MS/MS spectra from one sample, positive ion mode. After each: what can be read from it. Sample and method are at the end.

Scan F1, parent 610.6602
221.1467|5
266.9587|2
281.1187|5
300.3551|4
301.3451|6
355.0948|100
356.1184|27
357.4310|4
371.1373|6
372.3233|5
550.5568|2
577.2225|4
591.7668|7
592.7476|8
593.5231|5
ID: Likely siloxane background ion. A better scan would help confirm this. RT = 67.9 min

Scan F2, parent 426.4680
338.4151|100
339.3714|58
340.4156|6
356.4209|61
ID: Ion formula C28H60NO+; adduct and structure open. A better scan would help confirm this. Much of the strong signal is not assigned to this ion. RT = 67.6 min

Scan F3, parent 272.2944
212.2297|3
236.2163|2
237.2329|3
240.2617|2
254.2839|100 C17H36N+
255.1349|29
ID: Tentatively 1-desoxymethylsphinganine (m17:0), CCCCCCCCCCCCCCCC(O)CN or a related isomer (C17H37NO, [M+H]+). RT = 68.1 min.
Ranked candidates for C17H37NO [M+H]+: 0.54 1-desoxymethylsphinganine (m17:0), CCCCCCCCCCCCCCCC(O)CN; 0.46 none of these

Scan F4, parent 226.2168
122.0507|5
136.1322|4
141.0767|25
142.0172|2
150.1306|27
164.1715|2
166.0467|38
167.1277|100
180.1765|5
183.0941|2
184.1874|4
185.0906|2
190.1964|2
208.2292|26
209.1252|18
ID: Ion formula probably C14H28NO+. A better scan would help confirm this. Much of the strong signal is not assigned to this ion. RT = 67.3 min

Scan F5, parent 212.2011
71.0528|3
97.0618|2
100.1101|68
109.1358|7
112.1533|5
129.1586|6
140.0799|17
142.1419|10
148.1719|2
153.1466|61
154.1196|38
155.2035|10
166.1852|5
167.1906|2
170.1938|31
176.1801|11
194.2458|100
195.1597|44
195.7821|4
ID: Ion formula probably C13H26NO+. Much of the strong signal is not assigned to this ion. RT = 67.5 min

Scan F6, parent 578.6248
95.0857|2 C7H11+
97.1013|2 C7H13+
109.1013|2 C8H13+
111.1170|1 C8H15+
121.1011|1
123.1170|1 C9H15+
151.1482|1
256.2635|7 C16H34NO+
270.2791|6 C17H36NO+
271.2826|1
272.2949|1 C17H38NO+
284.2950|12 C18H38NO+
294.3159|1
298.3111|1 C19H40NO+
300.3260|2 C19H42NO+
308.3315|1
312.3264|11 C20H42NO+
322.3466|1
326.3417|18 C21H44NO+
327.3456|3
328.3575|1 C21H46NO+
340.3577|8 C22H46NO+
356.3890|1 C23H50NO+
560.6182|1
578.6193|100 C39H80NO+ (precursor)
ID: Tentatively N-octadecylhenicosanamide, CCCCCCCCCCCCCCCCCCCCC(=O)NCCCCCCCCCCCCCCCCCC or a related isomer (C39H79NO, [M+H]+). Class: Fatty Acyls. RT = 67.3 min.
Ranked candidates for C39H79NO [M+H]+: 0.24 N-octadecylhenicosanamide, CCCCCCCCCCCCCCCCCCCCC(=O)NCCCCCCCCCCCCCCCCCC; 0.03 CCCCCCCCCCCCCCCCCCCCCC(=O)NCCCCCCCCCCCCCCCCC (in silico); 0.03 CCCCCCCCCCCCCCCCCCCCCCNC(=O)CCCCCCCCCCCCCCCC (in silico); 0.70 none of these

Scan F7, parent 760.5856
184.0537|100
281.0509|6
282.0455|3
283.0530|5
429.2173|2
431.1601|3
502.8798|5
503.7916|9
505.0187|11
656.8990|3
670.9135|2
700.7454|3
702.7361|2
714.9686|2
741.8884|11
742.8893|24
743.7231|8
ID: A weak lead: PC 34:1, C42H82NO8P, [M+H]+. RT = 67.5 min

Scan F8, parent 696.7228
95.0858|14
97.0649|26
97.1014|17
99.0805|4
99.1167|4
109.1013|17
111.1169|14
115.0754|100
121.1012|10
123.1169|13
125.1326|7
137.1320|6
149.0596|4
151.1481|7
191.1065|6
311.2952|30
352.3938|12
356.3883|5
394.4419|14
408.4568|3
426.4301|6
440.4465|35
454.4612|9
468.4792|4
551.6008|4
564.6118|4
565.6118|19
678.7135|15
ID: Precursor loses H2O to 678.7135. Tentative formulas, best first: C45H94NO3+ (100% of fragment height). If right, neutral C45H93NO3, [M+H]+. If C45H94NO3+: assigned ions: 678.7135 C45H92NO2+, 564.6118 C38H78NO+, 454.4612 C29H60NO2+, 440.4465 C28H58NO2+, 426.4301 C27H56NO2+, 394.4419 C27H56N+, 356.3883 C23H50NO+, 352.3938 C24H50N+, 311.2952 C20H39O2+, 151.1481 C11H19+, 137.1320 C10H17+, 125.1326 C9H17+, 123.1169 C9H15+, 121.1012 C9H13+, 115.0754 C6H11O2+, 111.1169 C8H15+, 109.1013 C8H13+, 97.1014 C7H13+, 97.0649 C6H9O+, 95.0858 C7H11+. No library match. RT = 67.7 min

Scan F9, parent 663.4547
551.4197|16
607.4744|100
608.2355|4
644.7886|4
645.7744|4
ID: Ion formula C42H64O4P+; adduct and structure open. A better scan would help confirm this. RT = 67.3 min

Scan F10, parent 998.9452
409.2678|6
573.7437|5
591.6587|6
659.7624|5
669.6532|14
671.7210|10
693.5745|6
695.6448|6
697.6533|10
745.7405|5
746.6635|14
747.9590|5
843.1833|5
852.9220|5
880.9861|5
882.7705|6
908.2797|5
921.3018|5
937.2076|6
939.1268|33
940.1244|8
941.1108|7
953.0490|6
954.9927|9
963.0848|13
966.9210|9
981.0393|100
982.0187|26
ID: Ion formula probably C65H124NO5+. A better scan would help confirm this. RT = 68.2 min

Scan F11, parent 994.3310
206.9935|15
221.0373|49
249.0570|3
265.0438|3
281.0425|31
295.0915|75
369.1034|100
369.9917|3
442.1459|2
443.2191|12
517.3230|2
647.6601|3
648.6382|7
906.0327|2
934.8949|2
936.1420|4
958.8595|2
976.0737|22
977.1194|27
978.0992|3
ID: Likely siloxane background ion. A better scan would help confirm this. RT = 67.8 min

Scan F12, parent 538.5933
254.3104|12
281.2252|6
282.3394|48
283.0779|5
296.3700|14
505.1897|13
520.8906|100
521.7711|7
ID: Ion formula probably C36H76NO+. A better scan would help confirm this. RT = 67.8 min

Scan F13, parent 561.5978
95.0857|24 C7H11+
97.1013|24 C7H13+
99.0806|8 C6H11O+
109.1013|41 C8H13+
111.1170|23 C8H15+
113.0962|5 C7H13O+
123.1170|44 C9H15+
125.1326|12 C9H17+
137.1325|23 C10H17+
141.1275|7 C9H17O+
151.1482|21 C11H19+
165.1638|17 C12H21+
169.1587|5 C11H21O+
179.1795|6 C13H23+
183.1745|6 C12H23O+
207.2107|5 C15H27+
211.2058|7 C14H27O+
225.2212|5 C15H29O+
253.2525|6 C17H33O+
267.2685|6 C18H35O+
295.2996|6 C20H39O+
309.3152|5 C21H41O+
337.3461|6 C23H45O+
351.3619|5 C24H47O+
379.3935|7 C26H51O+
421.4411|5 C29H57O+
435.4561|5 C30H59O+
561.5976|100 C39H77O+ (precursor)
ID: Ion formula probably C39H77O+. RT = 67.4 min.
Ranked candidates for C39H76O [M+H]+: 0.35 nonatriacont-30-en-2-one, CCCCCCCCC=CCCCCCCCCCCCCCCCCCCCCCCCCCCCC(C)=O; 0.65 none of these

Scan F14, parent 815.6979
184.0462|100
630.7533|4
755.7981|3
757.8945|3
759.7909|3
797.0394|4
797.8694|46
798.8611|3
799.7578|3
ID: Ion formula probably C47H96N2O6P+. A better scan would help confirm this. RT = 68.1 min

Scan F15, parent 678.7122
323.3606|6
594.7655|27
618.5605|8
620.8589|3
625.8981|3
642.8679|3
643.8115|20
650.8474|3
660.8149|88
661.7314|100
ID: Likely inorganic or metal-containing ion. A better scan would help confirm this. RT = 68.0 min

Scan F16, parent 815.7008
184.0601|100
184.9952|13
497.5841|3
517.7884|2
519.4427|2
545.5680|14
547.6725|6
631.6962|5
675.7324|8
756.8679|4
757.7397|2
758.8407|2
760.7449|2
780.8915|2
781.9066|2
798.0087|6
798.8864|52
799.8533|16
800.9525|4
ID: Ion formula probably C47H96N2O6P+. RT = 67.5 min

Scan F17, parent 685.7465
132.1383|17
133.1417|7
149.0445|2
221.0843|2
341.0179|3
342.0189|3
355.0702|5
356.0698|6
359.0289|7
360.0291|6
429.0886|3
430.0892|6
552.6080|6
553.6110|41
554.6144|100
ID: Likely inorganic or metal-containing ion. A better scan would help confirm this. RT = 67.9 min

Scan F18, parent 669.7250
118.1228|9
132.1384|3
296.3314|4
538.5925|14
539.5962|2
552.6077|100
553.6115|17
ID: Likely inorganic or metal-containing ion. A better scan would help confirm this. RT = 67.7 min

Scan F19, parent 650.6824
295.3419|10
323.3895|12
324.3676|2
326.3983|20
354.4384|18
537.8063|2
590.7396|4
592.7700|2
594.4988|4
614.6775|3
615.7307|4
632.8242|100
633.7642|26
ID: Ion formula probably C43H88NO2+. A better scan would help confirm this. RT = 67.4 min

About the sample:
Organism: Homo sapiens
Acquired on: LTQ Orbitrap Velos
Treatment: mock infection (control)
Material: primary lung fibroblasts
Method: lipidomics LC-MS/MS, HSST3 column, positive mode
Time: 12 h
Study: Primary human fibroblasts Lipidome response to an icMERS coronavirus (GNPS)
